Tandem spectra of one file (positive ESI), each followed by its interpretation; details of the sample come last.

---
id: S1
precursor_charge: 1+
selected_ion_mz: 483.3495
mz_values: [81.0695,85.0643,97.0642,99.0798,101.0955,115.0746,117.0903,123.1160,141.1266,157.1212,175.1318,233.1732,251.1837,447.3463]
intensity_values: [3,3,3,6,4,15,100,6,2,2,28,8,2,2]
assignment: [null,null,null,"C6H11O+",null,"C6H11O2+","C6H13O2+","C9H15+",null,null,"C9H19O3+","C12H25O4+",null,null]
-> [M+H]+ of C24H50O9; best candidate, uncertain: PPG (8), CC(O)COC(C)COC(C)COC(C)COC(C)COC(C)COC(C)COC(C)CO. Likely class: Organooxygen compounds. Retention time: 7.5 min.
Chance of each structure for C24H50O9 [M+H]+: 0.63 PPG (8), CC(O)COC(C)COC(C)COC(C)COC(C)COC(C)COC(C)COC(C)CO; 0.06 CC(O)COC(C)COC(C)COC(C)COCC(C)OCC(C)OCC(C)OCC(C)O; 0.06 OCCCOCCCOCCCOCCCOCCCOCCCOCCCOCCCO; 0.25 none of these

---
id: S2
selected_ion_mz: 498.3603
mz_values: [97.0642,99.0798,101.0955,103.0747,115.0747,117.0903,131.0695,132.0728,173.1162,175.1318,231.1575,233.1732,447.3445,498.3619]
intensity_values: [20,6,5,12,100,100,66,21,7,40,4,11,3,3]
assignment: ["C6H9O+","C6H11O+","C6H13O+","C5H11O2+","C6H11O2+","C6H13O2+","C6H11O3+",null,"C9H17O3+","C9H19O3+","C12H23O4+","C12H25O4+",null,"C24H52NO9+ (precursor)"]
-> Likely formula C24H48O9 ([M+NH4]+, ion C24H52NO9+). Retention time: 7.6 min.

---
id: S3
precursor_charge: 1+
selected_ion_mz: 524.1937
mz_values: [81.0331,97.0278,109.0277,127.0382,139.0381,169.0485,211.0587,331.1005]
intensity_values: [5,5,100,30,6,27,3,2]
assignment: ["C5H5O+","C5H5O2+","C6H5O2+","C6H7O3+","C7H7O3+","C8H9O4+",null,null]
-> [M+NH4]+ of C21H30O14; a weak lead is CC(=O)OCC(COC(C)=O)OC1OC(COC(C)=O)C(OC(C)=O)C(OC(C)=O)C1OC(C)=O or something close to it. Likely class: Carboxylic acids and derivatives. Retention time: 7.6 min.
Chance of each structure for C21H30O14 [M+NH4]+: 0.24 CC(=O)OCC(COC(C)=O)OC1OC(COC(C)=O)C(OC(C)=O)C(OC(C)=O)C1OC(C)=O; 0.12 CC(=O)OCC(COC1OC(COC(C)=O)C(OC(C)=O)C(OC(C)=O)C1OC(C)=O)OC(C)=O; 0.64 none of these

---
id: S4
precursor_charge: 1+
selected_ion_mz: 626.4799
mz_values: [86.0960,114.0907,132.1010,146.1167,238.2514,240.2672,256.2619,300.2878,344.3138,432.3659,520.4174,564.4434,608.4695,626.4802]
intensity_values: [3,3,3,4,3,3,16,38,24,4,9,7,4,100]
assignment: ["C5H12N+","C6H12NO+","C6H14NO2+","C7H16NO2+","C16H32N+","C16H34N+","C16H34NO+","C18H38NO2+","C20H42NO3+","C24H50NO5+","C28H58NO7+","C30H62NO8+ (loss of C2H6O2)","C32H66NO9+ (loss of H2O)","C32H68NO10+ (precursor)"]
-> Tentative composition C32H68NO10+. Retention time: 7.7 min.
Chance of each structure for C32H67NO10 [M+H]+: 0.14 CCCCCCCCCCCCN(CCOCCO)CCOCCOCCOCCOCCOCCOCCOCCO (in silico); 0.86 none of these

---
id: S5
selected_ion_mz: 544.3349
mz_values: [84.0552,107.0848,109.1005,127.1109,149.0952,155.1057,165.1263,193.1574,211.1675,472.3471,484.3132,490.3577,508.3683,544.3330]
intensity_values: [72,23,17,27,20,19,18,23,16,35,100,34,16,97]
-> Neutral losses: C2H4O2 to 484.3132. Low-mass fragments fit 165.1263 C11H17O+, 155.1057 C9H15O2+, 149.0952 C10H13O+, 127.1109 C8H15O+, 109.1005 C8H13+, 107.0848 C8H11+, 84.0552 C3H6N3+. Retention time: 7.7 min.

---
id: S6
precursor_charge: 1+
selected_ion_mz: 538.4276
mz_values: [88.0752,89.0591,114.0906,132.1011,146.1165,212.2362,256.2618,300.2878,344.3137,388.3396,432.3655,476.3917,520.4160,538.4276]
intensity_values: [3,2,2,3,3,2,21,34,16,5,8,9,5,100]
assignment: ["C4H10NO+",null,"C6H12NO+","C6H14NO2+","C7H16NO2+","C14H30N+","C16H34NO+","C18H38NO2+","C20H42NO3+","C22H46NO4+","C24H50NO5+","C26H54NO6+ (loss of C2H6O2)","C28H58NO7+ (loss of H2O)","C28H60NO8+ (precursor)"]
-> Tentative composition C28H60NO8+. Retention time: 7.6 min.
Chance of each structure for C28H59NO8 [M+H]+: 0.20 CCCCCCCCCCCCN(CCOCCOCCOCCO)CCOCCOCCOCCO; 0.06 CCCCCCCCCCCCN(CCOCCO)CCOCCOCCOCCOCCOCCO (in silico); 0.74 none of these

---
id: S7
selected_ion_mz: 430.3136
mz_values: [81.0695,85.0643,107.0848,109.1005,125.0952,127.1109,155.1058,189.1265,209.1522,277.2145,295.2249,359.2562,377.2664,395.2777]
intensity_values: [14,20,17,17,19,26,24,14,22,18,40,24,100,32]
assignment: ["C6H9+","C5H9O+","C8H11+","C8H13+","C8H13O+","C8H15O+","C9H15O2+","C13H17O+","C13H21O2+",null,"C18H31O3+","C23H35O3+ (loss of H9NO3)","C23H37O4+ (loss of 2 H2O + NH3)",null]
-> Likely formula C23H40O6 ([M+NH4]+, ion C23H44NO6+). Retention time: 7.8 min.

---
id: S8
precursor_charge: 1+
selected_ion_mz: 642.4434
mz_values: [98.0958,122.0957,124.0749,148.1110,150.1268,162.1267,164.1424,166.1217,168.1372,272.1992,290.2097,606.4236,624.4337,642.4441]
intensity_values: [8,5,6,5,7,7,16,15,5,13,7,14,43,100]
assignment: ["C6H12N+","C8H12N+","C7H10NO+","C10H14N+","C10H16N+","C11H16N+","C11H18N+","C10H16NO+","C10H18NO+","C18H26NO+","C18H28NO2+","C37H56N3O4+ (loss of 2 H2O)","C37H58N3O5+ (loss of H2O)","C37H60N3O6+ (precursor)"]
-> Tentative composition C37H60N3O6+. Retention time: 7.7 min.

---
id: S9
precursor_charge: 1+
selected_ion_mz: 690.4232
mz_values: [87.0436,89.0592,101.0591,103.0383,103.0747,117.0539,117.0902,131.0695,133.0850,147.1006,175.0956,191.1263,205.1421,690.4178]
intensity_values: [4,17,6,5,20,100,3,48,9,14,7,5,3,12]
assignment: [null,"C4H9O2+","C5H9O2+","C4H7O3+","C5H11O2+","C5H9O3+",null,"C6H11O3+","C6H13O3+","C7H15O3+","C8H15O4+","C9H19O4+",null,"C31H64NO15+ (precursor)"]
-> Tentative composition C31H64NO15+. This spectrum alone may not be enough to confirm it. Retention time: 7.3 min.
Chance of each structure for C31H60O15 [M+NH4]+: 0.10 O=C(O)CCCCCCCC(=O)OCCOCCOCCOCCOCCOCCOCCOCCOCCOCCOCCO (in silico); 0.90 none of these

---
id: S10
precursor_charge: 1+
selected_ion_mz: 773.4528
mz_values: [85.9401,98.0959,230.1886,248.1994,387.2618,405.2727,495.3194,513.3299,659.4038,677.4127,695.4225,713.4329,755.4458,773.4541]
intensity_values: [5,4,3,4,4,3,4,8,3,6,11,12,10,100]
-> Neutral losses: C2H4O2 to 713.4329. Low-mass fragments fit 98.0959 C6H12N+. Retention time: 7.4 min.

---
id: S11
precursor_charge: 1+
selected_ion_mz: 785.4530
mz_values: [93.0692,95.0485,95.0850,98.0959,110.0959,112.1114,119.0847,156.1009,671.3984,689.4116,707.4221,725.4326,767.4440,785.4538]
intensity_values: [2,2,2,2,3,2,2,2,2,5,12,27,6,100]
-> Neutral losses: H2O to 767.4440, C2H4O2 to 725.4326. Low-mass fragments fit 156.1009 C8H14NO2+, 119.0847 C9H11+, 112.1114 C7H14N+, 110.0959 C7H12N+, 98.0959 C6H12N+, 95.0850 C7H11+, 95.0485 C6H7O+, 93.0692 C7H9+. Retention time: 7.6 min.

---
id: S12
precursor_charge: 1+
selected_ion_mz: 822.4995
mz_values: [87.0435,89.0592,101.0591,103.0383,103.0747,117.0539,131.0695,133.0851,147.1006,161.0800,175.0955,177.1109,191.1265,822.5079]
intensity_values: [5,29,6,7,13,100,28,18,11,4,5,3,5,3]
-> Low-mass fragments fit 147.1006 C7H15O3+, 133.0851 C6H13O3+, 131.0695 C6H11O3+, 117.0539 C5H9O3+, 103.0747 C5H11O2+, 103.0383 C4H7O3+, 101.0591 C5H9O2+, 89.0592 C4H9O2+, 87.0435 C4H7O2+. Commonly read as 133.0851 (polyethylene glycol unit), 89.0592 (polyethylene glycol unit), though other structures fit. Retention time: 7.4 min.

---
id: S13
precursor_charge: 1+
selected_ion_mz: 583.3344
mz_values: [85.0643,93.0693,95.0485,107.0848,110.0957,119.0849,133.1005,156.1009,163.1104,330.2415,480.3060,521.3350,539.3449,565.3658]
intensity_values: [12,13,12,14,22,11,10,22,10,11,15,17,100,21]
assignment: ["C5H9O+","C7H9+","C6H7O+","C8H11+","C7H12N+","C9H11+","C10H13+","C8H14NO2+","C11H15O+",null,"C27H44O7+•","C32H45N2O4+ (loss of CH2O3)","C32H47N2O5+ (loss of CO2)",null]
-> Likely formula C33H46N2O7 ([M+H]+, ion C33H47N2O7+). Retention time: 7.6 min.

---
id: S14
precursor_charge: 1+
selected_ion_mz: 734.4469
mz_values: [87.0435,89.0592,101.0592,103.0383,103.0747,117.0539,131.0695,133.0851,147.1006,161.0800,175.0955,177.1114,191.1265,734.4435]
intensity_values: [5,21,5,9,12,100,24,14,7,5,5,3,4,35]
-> Low-mass fragments fit 147.1006 C7H15O3+, 133.0851 C6H13O3+, 131.0695 C6H11O3+, 117.0539 C5H9O3+, 103.0747 C5H11O2+, 103.0383 C4H7O3+, 101.0592 C5H9O2+, 89.0592 C4H9O2+, 87.0435 C4H7O2+. Commonly read as 89.0592 (polyethylene glycol unit), though other structures fit. Retention time: 7.4 min.

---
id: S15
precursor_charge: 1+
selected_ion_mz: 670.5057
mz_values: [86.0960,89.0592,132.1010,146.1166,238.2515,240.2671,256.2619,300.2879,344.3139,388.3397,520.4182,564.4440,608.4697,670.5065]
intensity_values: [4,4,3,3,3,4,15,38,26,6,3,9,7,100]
assignment: ["C5H12N+","C4H9O2+","C6H14NO2+","C7H16NO2+","C16H32N+","C16H34N+","C16H34NO+","C18H38NO2+","C20H42NO3+","C22H46NO4+","C28H58NO7+","C30H62NO8+","C32H66NO9+ (loss of C2H6O2)","C34H72NO11+ (precursor)"]
-> Likely formula C34H71NO11 ([M+H]+, ion C34H72NO11+). Retention time: 7.7 min.
Chance of each structure for C34H71NO11 [M+H]+: 0.09 CCCCCCCCCCCCN(CCOCCO)CCOCCOCCOCCOCCOCCOCCOCCOCCO (in silico); 0.08 CCCCCCCCCCCCN(CCOCCOCCO)CCOCCOCCOCCOCCOCCOCCOCCO (in silico); 0.83 none of these

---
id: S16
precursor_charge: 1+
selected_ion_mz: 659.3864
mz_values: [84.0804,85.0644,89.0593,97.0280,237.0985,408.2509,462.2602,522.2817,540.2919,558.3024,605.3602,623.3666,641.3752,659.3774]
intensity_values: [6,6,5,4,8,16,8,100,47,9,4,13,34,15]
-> Neutral losses: H2O to 641.3752, 2 H2O to 623.3666. Low-mass fragments fit 89.0593 C4H9O2+, 85.0644 C5H9O+, 84.0804 C5H10N+. Retention time: 7.5 min.

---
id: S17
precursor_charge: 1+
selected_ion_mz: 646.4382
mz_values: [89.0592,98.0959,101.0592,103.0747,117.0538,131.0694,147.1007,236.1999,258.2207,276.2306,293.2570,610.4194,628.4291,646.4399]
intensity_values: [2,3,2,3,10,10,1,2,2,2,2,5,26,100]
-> Ranked ion formulas (unconfirmed): C36H60N3O7+, score 0.86. If right, neutral C36H59N3O7, [M+H]+. Assuming C36H60N3O7+: peaks explained: 628.4291 C36H58N3O6+, 293.2570 C18H33N2O+, 276.2306 C18H30NO+, 258.2207 C18H28N+, 236.1999 C15H26NO+, 147.1007 C7H15O3+, 131.0694 C6H11O3+, 117.0538 C5H9O3+, 103.0747 C5H11O2+, 101.0592 C5H9O2+, 98.0959 C6H12N+. Retention time: 7.5 min.

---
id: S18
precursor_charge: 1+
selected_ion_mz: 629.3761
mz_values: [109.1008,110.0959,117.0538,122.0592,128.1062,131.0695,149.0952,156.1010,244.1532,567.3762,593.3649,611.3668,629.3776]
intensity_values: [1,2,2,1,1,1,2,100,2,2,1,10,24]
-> Neutral losses: H2O to 611.3668. Low-mass fragments fit 156.1010 C8H14NO2+. Retention time: 7.4 min.

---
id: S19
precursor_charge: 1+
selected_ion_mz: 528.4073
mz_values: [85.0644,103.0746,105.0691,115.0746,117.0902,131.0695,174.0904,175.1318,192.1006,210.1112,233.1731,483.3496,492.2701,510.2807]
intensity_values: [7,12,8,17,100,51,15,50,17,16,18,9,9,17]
assignment: ["C5H9O+","C5H11O2+","C8H9+","C6H11O2+","C6H13O2+","C6H11O3+","C11H12NO+","C9H19O3+","C11H14NO2+","C11H16NO3+","C12H25O4+","C24H51O9+ (loss of C2H7N)",null,null]
-> Likely formula C26H54O9 ([M+NH4]+, ion C26H58NO9+). Likely class: Organooxygen compounds. A better scan would help confirm this. Retention time: 7.5 min.
Chance of each structure for C26H54O9 [M+NH4]+: 0.19 CCOCC(C)OCC(C)OCC(C)OCC(C)OCC(C)OCC(C)OCC(C)OCC(C)O; 0.12 CCOC(C)COC(C)COC(C)COC(C)COC(C)COC(C)COC(C)COC(C)CO; 0.69 none of these

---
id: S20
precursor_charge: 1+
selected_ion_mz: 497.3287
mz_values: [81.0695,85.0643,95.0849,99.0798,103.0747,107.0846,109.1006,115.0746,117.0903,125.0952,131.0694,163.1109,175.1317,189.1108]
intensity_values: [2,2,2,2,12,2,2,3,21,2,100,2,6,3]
assignment: [null,null,null,null,"C5H11O2+",null,null,null,"C6H13O2+",null,"C6H11O3+",null,"C9H19O3+",null]
-> Tentative composition C24H49O10+. Retention time: 7.5 min.

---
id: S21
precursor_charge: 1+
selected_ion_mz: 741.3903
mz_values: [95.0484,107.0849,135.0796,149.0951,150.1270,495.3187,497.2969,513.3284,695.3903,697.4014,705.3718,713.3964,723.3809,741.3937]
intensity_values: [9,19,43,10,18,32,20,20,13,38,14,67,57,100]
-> Ranked ion formulas (unconfirmed): C40H57N2O11+, score 0.42; C32H61N4O13S+, score 0.08. Neutral losses: H2O to 723.3809, CO to 713.3964, CO2 to 697.4014. Low-mass fragments fit 150.1270 C10H16N+, 149.0951 C10H13O+, 135.0796 C9H11O+, 107.0849 C8H11+, 95.0484 C6H7O+. Retention time: 7.5 min.

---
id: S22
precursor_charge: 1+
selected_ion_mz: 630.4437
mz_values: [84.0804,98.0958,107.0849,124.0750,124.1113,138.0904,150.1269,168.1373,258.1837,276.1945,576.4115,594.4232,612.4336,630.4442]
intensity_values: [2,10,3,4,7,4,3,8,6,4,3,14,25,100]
assignment: ["C5H10N+","C6H12N+","C8H11+","C7H10NO+","C8H14N+","C8H12NO+","C10H16N+","C10H18NO+","C17H24NO+","C17H26NO2+","C36H54N3O3+ (loss of 3 H2O)","C36H56N3O4+ (loss of 2 H2O)","C36H58N3O5+ (loss of H2O)","C36H60N3O6+ (precursor)"]
-> Likely formula C36H59N3O6 ([M+H]+, ion C36H60N3O6+). Retention time: 7.6 min.

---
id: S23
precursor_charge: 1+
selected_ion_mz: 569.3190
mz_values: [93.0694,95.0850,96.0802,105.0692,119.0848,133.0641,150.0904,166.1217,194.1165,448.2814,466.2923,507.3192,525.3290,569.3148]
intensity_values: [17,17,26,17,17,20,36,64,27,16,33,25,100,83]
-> Ranked ion formulas (unconfirmed): C32H45N2O7+, score 0.23. Neutral losses: CO2 to 525.3290. Low-mass fragments fit 166.1217 C10H16NO+, 150.0904 C9H12NO+, 119.0848 C9H11+, 105.0692 C8H9+, 96.0802 C6H10N+, 95.0850 C7H11+, 93.0694 C7H9+. Retention time: 7.3 min.

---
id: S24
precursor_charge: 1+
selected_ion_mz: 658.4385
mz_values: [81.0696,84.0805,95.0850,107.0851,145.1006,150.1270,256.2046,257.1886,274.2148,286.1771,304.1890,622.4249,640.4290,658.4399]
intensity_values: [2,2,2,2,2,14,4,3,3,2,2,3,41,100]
assignment: ["C6H9+","C5H10N+","C7H11+","C8H11+","C11H13+","C10H16N+","C18H26N+","C18H25O+","C18H28NO+",null,"C18H26NO3+",null,"C37H58N3O6+ (loss of H2O)","C37H60N3O7+ (precursor)"]
-> Tentative composition C37H60N3O7+. Retention time: 7.6 min.

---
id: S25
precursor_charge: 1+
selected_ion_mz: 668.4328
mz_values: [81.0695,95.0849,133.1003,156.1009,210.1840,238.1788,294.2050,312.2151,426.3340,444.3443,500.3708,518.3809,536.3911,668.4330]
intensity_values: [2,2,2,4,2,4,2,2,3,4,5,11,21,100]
assignment: ["C6H9+","C7H11+","C10H13+","C8H14NO2+","C13H24NO+","C14H24NO2+","C17H28NO3+","C17H30NO4+","C28H44NO2+","C28H46NO3+","C31H50NO4+","C31H52NO5+","C31H54NO6+","C36H62NO10+ (precursor)"]
-> Tentative composition C36H62NO10+. Retention time: 7.7 min.

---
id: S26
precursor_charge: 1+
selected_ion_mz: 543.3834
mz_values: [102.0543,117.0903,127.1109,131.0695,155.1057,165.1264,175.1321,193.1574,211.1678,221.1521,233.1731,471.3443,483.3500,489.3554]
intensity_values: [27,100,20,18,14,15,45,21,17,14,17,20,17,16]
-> Low-mass fragments fit 165.1264 C11H17O+, 155.1057 C9H15O2+, 131.0695 C6H11O3+, 127.1109 C8H15O+, 117.0903 C6H13O2+, 102.0543 C4H8NO2+. Retention time: 7.6 min.

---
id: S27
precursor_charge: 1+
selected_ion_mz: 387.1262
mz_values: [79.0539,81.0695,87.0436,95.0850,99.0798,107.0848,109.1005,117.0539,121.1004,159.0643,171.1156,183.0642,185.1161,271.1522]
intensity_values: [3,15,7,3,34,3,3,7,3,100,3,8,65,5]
assignment: [null,"C6H9+","C4H7O2+",null,"C6H11O+",null,null,"C5H9O3+",null,"C7H11O4+",null,"C9H11O4+","C10H17O3+","C14H23O5+"]
-> Tentative composition C17H23O10+. A better scan would help confirm this. Retention time: 7.7 min.

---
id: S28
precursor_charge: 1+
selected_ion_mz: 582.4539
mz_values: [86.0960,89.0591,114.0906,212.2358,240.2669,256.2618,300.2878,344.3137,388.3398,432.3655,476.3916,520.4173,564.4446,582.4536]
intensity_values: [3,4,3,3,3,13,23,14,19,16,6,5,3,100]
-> Ranked ion formulas (unconfirmed): C30H64NO9+, score 0.89. If right, neutral C30H63NO9, [M+H]+. Assuming C30H64NO9+: fragment formulas: 564.4446 C30H62NO8+, 520.4173 C28H58NO7+, 476.3916 C26H54NO6+, 432.3655 C24H50NO5+, 388.3398 C22H46NO4+, 344.3137 C20H42NO3+, 300.2878 C18H38NO2+, 256.2618 C16H34NO+, 240.2669 C16H34N+, 212.2358 C14H30N+, 114.0906 C6H12NO+, 89.0591 C4H9O2+, 86.0960 C5H12N+. Retention time: 7.7 min.

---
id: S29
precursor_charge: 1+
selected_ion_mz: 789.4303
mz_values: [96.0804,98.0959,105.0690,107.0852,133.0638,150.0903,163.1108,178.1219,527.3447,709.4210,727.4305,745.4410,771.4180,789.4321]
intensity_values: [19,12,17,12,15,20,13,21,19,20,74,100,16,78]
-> Neutral losses: CO2 to 745.4410. Low-mass fragments fit 163.1108 C11H15O+, 150.0903 C9H12NO+, 107.0852 C8H11+, 105.0690 C8H9+, 98.0959 C6H12N+, 96.0804 C6H10N+. Retention time: 7.6 min.

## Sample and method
Source given for the study: environmental samples
Acquired on: Q Exactive
Preparation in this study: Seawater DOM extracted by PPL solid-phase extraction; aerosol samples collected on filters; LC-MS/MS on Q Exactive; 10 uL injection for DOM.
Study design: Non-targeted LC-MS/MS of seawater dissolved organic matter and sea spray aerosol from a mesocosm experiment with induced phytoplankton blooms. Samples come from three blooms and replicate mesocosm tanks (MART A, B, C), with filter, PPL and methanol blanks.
Sample metadata: setting: BEAST 2018 mesocosm experiment; material: sea spray aerosol; time: time point B; bloom: 2
Title: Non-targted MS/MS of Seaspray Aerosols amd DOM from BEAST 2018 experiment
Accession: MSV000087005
